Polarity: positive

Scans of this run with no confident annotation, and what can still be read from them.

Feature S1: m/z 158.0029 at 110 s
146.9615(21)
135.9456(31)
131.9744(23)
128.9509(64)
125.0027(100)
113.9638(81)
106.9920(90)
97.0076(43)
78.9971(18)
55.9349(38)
Probably not a sample metabolite as such: iron adduct ion, FeC5H10O2+.

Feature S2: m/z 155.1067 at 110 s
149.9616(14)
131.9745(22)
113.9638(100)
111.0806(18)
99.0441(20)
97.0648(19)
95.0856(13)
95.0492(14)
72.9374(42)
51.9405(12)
Ion formula C9H15O2+; adduct and structure open. May be an in-source fragment. Much of the strong signal is not assigned to this ion.

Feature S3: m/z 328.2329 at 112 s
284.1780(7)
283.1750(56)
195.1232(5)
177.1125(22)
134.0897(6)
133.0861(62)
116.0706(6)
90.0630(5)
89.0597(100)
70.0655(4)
Tentatively CCOCCOCCOCCOCCOCCOCCO (C14H30O7, [M+NH4]+). Class: Organooxygen compounds.
Peaks: 89.0597 C4H9O2+; 133.0861 C6H13O3+; 177.1125 C8H17O4+; 195.1232 C8H19O5+; 283.1750 C12H27O7+
Ranked candidates for C14H30O7 [M+NH4]+: CCOCCOCCOCCOCCOCCOCCO: 61%; other: 39%

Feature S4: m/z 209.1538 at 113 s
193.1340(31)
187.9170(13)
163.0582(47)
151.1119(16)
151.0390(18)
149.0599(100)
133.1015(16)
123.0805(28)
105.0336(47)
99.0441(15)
Likely formula C13H20O2 ([M+H]+, ion C13H21O2+). Much of the strong signal is not assigned to this ion.

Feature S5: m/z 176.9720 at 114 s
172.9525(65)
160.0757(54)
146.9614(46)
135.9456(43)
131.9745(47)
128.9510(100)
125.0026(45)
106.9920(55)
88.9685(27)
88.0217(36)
Likely inorganic or metal-containing ion.

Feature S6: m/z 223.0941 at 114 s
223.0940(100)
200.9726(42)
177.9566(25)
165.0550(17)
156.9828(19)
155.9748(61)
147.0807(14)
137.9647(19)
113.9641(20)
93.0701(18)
Best ion formula, uncertain: C10H16NaO4+. A better scan would help confirm this. Much of the strong signal is not assigned to this ion.

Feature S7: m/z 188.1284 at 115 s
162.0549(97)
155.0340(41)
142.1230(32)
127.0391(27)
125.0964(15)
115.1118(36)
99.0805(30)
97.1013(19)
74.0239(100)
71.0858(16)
Tentatively 2-amino-4-oxononanoic acid, CCCCCC(=O)CC(N)C(=O)O or a related isomer (C9H17NO3, [M+H]+). Class: Carboxylic acids and derivatives.
Peaks: 71.0858 C5H11+; 74.0239 C2H4NO2+; 97.1013 C7H13+; 99.0805 C6H11O+; 115.1118 C7H15O+; 125.0964 C8H13O+; 142.1230 C8H16NO+
Ranked candidates for C9H17NO3 [M+H]+: 2-amino-4-oxononanoic acid, CCCCCC(=O)CC(N)C(=O)O: 41%; other: 59%

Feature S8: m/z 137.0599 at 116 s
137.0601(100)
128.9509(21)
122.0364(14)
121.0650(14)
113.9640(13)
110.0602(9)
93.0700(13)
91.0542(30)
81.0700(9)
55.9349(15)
Likely formula C8H8O2 ([M+H]+, ion C8H9O2+).
